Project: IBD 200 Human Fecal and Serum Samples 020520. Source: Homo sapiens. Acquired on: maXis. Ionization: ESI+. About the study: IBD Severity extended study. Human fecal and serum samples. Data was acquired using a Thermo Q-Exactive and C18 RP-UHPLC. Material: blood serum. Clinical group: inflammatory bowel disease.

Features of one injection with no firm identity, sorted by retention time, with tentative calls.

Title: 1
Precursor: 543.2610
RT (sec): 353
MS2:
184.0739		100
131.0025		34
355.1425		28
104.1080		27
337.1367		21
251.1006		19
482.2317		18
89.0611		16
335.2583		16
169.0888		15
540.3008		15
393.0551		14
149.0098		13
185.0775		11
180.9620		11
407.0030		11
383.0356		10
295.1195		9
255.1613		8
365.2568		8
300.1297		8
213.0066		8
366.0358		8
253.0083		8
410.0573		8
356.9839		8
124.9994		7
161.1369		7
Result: Small ions: 104.1080 C5H14NO+.

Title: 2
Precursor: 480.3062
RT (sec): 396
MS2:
104.1081		100 <C5H14NO+>
339.2900		52 <C21H39O3+>
184.0755		39
340.2930		32
86.0985		20
81.0726		14
125.0006		14 <C2H6O4P+>
109.1034		13
308.2972		11 <C20H38NO+>
83.0874		10
98.9854		8 <H4O4P+>
107.0894		8
121.1001		8
71.0761		7
112.9909		6
309.3133		6
185.0857		5
Result: Ion formula C23H47NO7P+; adduct and structure open. Likely class: Glycerophospholipids. This scan alone may not settle the call. Estimated probability 0.98.

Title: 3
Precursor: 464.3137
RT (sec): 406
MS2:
292.3008		100 <C20H38N+>
145.1236		41 <C8H17O2+>
241.0451		35
203.1745		34
162.9215		32
390.2686		31
Result: A weak lead: LPE O-18:2, C23H46NO6P, [M+H]+. This scan alone may not settle the call. Estimated probability 0.58.
